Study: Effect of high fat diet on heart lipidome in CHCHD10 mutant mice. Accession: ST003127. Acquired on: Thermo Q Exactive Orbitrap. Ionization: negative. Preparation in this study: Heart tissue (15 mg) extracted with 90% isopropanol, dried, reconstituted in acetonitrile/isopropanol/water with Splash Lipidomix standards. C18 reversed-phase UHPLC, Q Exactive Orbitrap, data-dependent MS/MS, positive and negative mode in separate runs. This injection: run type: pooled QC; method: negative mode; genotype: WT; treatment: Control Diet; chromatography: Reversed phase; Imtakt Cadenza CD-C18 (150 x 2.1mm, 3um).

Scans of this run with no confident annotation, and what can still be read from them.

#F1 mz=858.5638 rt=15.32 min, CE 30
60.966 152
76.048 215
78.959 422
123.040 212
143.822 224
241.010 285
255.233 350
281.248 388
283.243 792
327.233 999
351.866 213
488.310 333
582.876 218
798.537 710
Tentatively the lipid PC O-40:9 (C48H80NO7P, [M+HCOO]-). (p = 0.66).
Peak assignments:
  78.959: O3P-
  255.233: C16H31O2-
  281.248: C18H33O2-
  283.243: C21H31-
  327.233: C22H31O2-

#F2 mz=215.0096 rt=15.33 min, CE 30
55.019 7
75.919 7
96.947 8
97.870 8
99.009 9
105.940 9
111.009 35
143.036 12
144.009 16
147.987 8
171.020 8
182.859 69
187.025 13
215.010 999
Ion formula probably C10H3N2O4-. This scan alone may not settle the call.

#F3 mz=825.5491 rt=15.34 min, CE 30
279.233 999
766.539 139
Likely the lipid PC 36:5 (C44H78NO8P, [M+HCOO]-). The selected precursor is its M+1 isotope peak. (p = 0.84)

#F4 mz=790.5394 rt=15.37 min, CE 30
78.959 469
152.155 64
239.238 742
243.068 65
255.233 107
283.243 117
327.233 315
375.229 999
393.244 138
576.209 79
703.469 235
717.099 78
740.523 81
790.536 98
Tentatively the lipid PE O-40:7;O (C45H78NO8P, [M-H]-). (p = 0.63).
Peak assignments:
  78.959: O3P-
  239.238: C16H31O-
  255.233: C16H31O2-
  283.243: C21H31-
  327.233: C22H31O2-
  375.229: C19H36O5P-
  393.244: C26H33O3-
  703.469: C41H68O7P-
  740.523: C41H75NO8P-
  790.536: C45H77NO8P- (precursor)

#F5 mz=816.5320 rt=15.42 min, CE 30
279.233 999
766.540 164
Tentatively the lipid PC 36:4 (C44H80NO8P, [M+Cl]-). (p = 0.69).
Peak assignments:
  279.233: C18H31O2-

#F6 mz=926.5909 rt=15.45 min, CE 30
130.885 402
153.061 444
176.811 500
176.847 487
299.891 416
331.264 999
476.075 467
Tentatively the lipid PC 44:10 (C52H84NO8P, [M+HCOO]-).

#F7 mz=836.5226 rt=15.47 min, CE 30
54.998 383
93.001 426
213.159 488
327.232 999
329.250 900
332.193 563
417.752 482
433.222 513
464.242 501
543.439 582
Ion formula probably C43H80ClNO10P-. This ion alone may not settle the call.

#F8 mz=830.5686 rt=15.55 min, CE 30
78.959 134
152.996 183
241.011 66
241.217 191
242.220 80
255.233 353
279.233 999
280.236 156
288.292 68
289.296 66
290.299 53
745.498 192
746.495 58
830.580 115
Likely the lipid PC 40:7 (C48H82NO8P, [M-H]-). This ion alone may not settle the call. (p = 0.77) The spectrum may be mixed.
Peak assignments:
  78.959: O3P-
  152.996: C3H6O5P-
  241.011: C6H10O8P-
  241.217: C15H29O2-
  255.233: C16H31O2-
  279.233: C18H31O2-
  745.498: C47H70O5P-
  830.580: C48H81NO8P- (precursor)

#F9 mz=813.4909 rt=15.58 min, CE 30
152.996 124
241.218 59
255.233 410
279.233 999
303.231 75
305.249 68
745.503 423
Ion formula probably C41H75NaO12P-.
Peak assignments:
  241.218: C15H29O2-
  255.233: C16H31O2-
  279.233: C18H31O2-
  303.231: C18H32NaO2-
  305.249: C20H33O2-
  745.503: C40H74O10P-

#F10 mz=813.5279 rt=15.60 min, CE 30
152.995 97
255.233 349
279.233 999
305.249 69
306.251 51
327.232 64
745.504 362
Ion formula probably C44H78O11P-. This ion alone may not settle the call. (p = 0.75) The spectrum may be mixed.
Peak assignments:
  152.995: C3H6O5P-
  255.233: C16H31O2-
  279.233: C18H31O2-
  305.249: C20H33O2-
  327.232: C22H31O2-
  745.504: C40H74O10P-

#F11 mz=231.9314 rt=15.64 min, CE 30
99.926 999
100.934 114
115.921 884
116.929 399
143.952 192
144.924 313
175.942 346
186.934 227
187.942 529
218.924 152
Likely inorganic or metal-containing ion. (p = 0.80)

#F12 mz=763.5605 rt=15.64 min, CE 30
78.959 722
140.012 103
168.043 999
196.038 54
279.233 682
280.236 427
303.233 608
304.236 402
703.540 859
Tentatively the lipid SM 34:1;O3 (C39H79N2O7P, [M+HCOO]-). (p = 0.64) The spectrum may be mixed.
Peak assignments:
  78.959: O3P-
  140.012: C2H7NO4P-
  168.043: C4H11NO4P-
  196.038: C5H11NO5P-
  279.233: C18H31O2-
  303.233: C20H31O2-
  703.540: C38H76N2O7P-

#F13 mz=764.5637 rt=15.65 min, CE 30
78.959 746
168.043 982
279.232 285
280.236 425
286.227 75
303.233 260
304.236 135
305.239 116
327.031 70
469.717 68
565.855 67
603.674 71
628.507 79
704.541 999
Ion formula probably C40H80N2O9P-. The selected precursor is its M+1 isotope peak. (p = 0.84)

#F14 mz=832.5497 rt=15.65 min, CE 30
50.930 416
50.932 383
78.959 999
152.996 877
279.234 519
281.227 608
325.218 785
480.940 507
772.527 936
Ion formula probably C47H79NO9P-. (p = 0.71).
Peak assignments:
  78.959: O3P-
  152.996: C3H6O5P-
  281.227: C21H29-
  325.218: C22H29O2-
  772.527: C45H75NO7P-

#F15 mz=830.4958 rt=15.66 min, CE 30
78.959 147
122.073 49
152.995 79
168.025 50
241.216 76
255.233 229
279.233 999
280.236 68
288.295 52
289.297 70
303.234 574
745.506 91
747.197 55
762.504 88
Likely the lipid PS 38:5 (C44H76NO10P, [M+Na-2H]-). This ion alone may not settle the call. (p = 0.84).
Peak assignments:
  78.959: O3P-
  241.216: C15H29O2-
  255.233: C16H31O2-
  279.233: C18H31O2-
  303.234: C20H31O2-

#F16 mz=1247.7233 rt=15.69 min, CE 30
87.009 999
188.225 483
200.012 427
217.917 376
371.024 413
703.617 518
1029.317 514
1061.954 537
Ion formula probably C60H108N2NaO23-. This ion alone may not settle the call. Much of the strong signal is not assigned to this ion.

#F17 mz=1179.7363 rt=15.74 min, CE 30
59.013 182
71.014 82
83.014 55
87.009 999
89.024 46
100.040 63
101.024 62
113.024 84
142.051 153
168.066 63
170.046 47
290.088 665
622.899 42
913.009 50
C59H107N2O21-; most likely C59H108N2O21 as [M-H]-. No structure assigned. Likely class: Sphingolipids. (p = 0.90).
Peak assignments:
  59.013: C2H3O2-
  71.014: C3H3O2-
  83.014: C4H3O2-
  87.009: C3H3O3-
  89.024: C3H5O3-
  100.040: C4H6NO2-
  101.024: C4H5O3-
  113.024: C5H5O3-
  142.051: C6H8NO3-
  168.066: C8H10NO3-
  170.046: C7H8NO4-
  290.088: C11H16NO8-
Candidates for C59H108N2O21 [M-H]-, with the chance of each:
  GM3 d18:1/18:0, CCCCCCCCCCCCCC=CC(O)C(COC1OC(CO)C(OC2OC(CO)C(O)C(OC3(C(=O)O)CC(O)C(NC(C)=O)C(C(O)C(O)CO)O3)C2O)C(O)C1O)NC(=O)CCCCCCCCCCCCCCCCC (27%)
  GM3 d20:1/16:0, CCCCCCCCCCCCCCCC=CC(O)C(COC1OC(CO)C(OC2OC(CO)C(O)C(OC3(C(=O)O)CC(O)C(NC(C)=O)C(C(O)C(O)CO)O3)C2O)C(O)C1O)NC(=O)CCCCCCCCCCCCCCC (13%)
  CCCCCCCCCCCCCCCCC=CC(O)C(COC1OC(CO)C(OC2OC(CO)C(O)C(OC3(C(=O)O)CC(O)C(NC(C)=O)C(C(O)C(O)CO)O3)C2O)C(O)C1O)NC(=O)CCCCCCCCCCCCCC (4%)
  CCCCCCCCCCCCCCCCCC=CC(O)C(COC1OC(CO)C(OC2OC(CO)C(O)C(OC3(C(=O)O)CC(O)C(NC(C)=O)C(C(O)C(O)CO)O3)C2O)C(O)C1O)NC(=O)CCCCCCCCCCCCC (4%)
  CCCCCCCCCCC=CC(O)C(COC1OC(CO)C(OC2OC(CO)C(O)C(OC3(C(=O)O)CC(O)C(NC(C)=O)C(C(O)C(O)CO)O3)C2O)C(O)C1O)NC(=O)CCCCCCCCCCCCCCCCCCCC (3%)
  something else (49%)

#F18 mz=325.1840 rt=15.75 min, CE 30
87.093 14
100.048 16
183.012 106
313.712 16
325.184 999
Ion formula probably C18H29O3S-. (p = 0.52).
Peak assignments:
  183.012: C8H7O3S-
  325.184: C18H29O3S- (precursor)
Candidates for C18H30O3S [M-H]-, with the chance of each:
  Dodecylbenzenesulfonic acid, CCCCCCCCCCCCc1ccc(S(=O)(=O)O)cc1 (30%)
  something else (70%)

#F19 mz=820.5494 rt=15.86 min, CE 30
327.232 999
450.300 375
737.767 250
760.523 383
Ion formula probably C46H79NO9P-. (p = 0.81).
Peak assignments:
  327.232: C22H31O2-
  450.300: C29H40NO3-

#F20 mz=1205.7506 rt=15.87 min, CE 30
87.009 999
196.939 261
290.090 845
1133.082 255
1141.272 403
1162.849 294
C61H109N2O21-; most likely C61H110N2O21 as [M-H]-. No structure assigned. This scan alone may not settle the call. (p = 0.73).
Peak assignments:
  87.009: C3H3O3-
  290.090: C14H14N2O5-•
Candidates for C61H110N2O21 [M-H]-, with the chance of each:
  GM3 d20:1/18:1, CCCCCCC=CCCCCCCCCCC(=O)NC(COC1OC(CO)C(OC2OC(CO)C(O)C(OC3(C(=O)O)CC(O)C(NC(C)=O)C(C(O)C(O)CO)O3)C2O)C(O)C1O)C(O)C=CCCCCCCCCCCCCCCC (20%)
  GM3 d18:0/20:2, CCCCCC=CCC=CCCCCCCCCCC(=O)NC(COC1OC(CO)C(OC2OC(CO)C(O)C(OC3(C(=O)O)CC(O)C(NC(C)=O)C(C(O)C(O)CO)O3)C2O)C(O)C1O)C(O)CCCCCCCCCCCCCCC (10%)
  GM3 d18:1/20:1, CCCCCCCCC=CCCCCCCCCCC(=O)NC(COC1OC(CO)C(OC2OC(CO)C(O)C(OC3(C(=O)O)CC(O)C(NC(C)=O)C(C(O)C(O)CO)O3)C2O)C(O)C1O)C(O)C=CCCCCCCCCCCCCC (8%)
  GM3 d20:0/18:2, CCCCCC=CCC=CCCCCCCCC(=O)NC(COC1OC(CO)C(OC2OC(CO)C(O)C(OC3(C(=O)O)CC(O)C(NC(C)=O)C(C(O)C(O)CO)O3)C2O)C(O)C1O)C(O)CCCCCCCCCCCCCCCCC (3%)
  something else (59%)

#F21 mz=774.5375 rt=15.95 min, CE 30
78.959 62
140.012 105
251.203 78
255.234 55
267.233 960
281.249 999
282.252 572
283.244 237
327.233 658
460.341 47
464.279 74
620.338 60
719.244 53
Ion formula probably C42H78O10P-. The spectrum may be mixed.

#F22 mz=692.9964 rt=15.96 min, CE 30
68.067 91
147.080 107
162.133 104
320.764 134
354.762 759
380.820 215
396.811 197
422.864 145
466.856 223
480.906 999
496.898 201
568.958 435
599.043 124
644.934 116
Likely inorganic or metal-containing ion. (p = 0.80)

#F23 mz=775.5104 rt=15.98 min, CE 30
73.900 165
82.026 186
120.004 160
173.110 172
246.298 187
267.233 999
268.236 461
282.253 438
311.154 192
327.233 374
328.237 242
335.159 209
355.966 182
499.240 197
Ion formula probably C44H73NO8P-. The selected precursor is its M+1 isotope peak.

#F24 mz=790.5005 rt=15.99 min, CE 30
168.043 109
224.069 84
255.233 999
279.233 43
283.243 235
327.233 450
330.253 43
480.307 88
Ion formula probably C44H73NO9P-. Likely class: Glycerophospholipids. (p = 0.86) The spectrum may be mixed.
Peak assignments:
  168.043: C4H11NO4P-
  224.069: C7H15NO5P-
  255.233: C16H31O2-
  279.233: C18H31O2-
  283.243: C21H31-
  327.233: C22H31O2-

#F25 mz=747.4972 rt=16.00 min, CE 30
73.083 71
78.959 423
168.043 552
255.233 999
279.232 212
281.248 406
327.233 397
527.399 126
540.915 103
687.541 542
C43H72O8P-; most likely C43H73O8P as [M-H]-. No structure assigned. Likely class: Glycerophospholipids. (p = 0.86).
Peak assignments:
  78.959: O3P-
  168.043: C8H8O4-•
  255.233: C16H31O2-
  279.232: C18H31O2-
  281.248: C18H33O2-
  327.233: C22H31O2-
Candidates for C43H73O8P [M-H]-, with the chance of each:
  CCC=CCC=CCC=CCC=CCC=CCC=CCCC(=O)OC(COC(=O)CCCCCCCCCCCCCCC)COP(=O)(O)OCC (22%)
  CCC=CCC=CCC=CCC=CCC=CCCCC(=O)OC(COC(=O)CCCCCCCC=CCCCCCCCC)COP(=O)(O)OCC (7%)
  CCC=CCC=CCC=CCC=CCC=CCC=CCCC(=O)OC(COC(=O)CCCCCCCCCCCCCCCC)COP(=O)(O)OC (6%)
  CCC=CCC=CCC=CCC=CCC=CCC=CCCC(=O)OCC(COP(=O)(O)OCC)OC(=O)CCCCCCCCCCCCCCC (in silico) (3%)
  something else (62%)

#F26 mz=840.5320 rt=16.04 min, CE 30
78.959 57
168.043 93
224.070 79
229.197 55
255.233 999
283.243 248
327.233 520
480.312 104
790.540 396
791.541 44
Ion formula probably C46H80ClNO8P-. (p = 0.65).
Peak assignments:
  229.197: C17H25-
  255.233: C16H31O2-
  283.243: C21H31-
  327.233: C22H31O2-

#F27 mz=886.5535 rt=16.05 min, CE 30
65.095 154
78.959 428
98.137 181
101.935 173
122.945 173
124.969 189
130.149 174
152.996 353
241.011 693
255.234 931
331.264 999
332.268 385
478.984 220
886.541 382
Ion formula C47H82O13P-; adduct and structure open. The selected precursor is its M+1 isotope peak.

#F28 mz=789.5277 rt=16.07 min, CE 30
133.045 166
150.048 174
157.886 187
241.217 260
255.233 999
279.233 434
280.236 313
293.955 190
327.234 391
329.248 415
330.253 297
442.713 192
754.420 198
Likely the lipid PE 40:7 (C45H76NO8P, [M-H]-). The selected precursor is its M+1 isotope peak. (p = 0.90)

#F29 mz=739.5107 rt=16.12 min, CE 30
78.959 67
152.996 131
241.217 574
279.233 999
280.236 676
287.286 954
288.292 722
Lipid PE 36:4 (C41H74NO8P, [M-H]-); chains and positions are not fixed. The selected precursor is its M+1 isotope peak. (p = 0.91) The spectrum may be mixed.
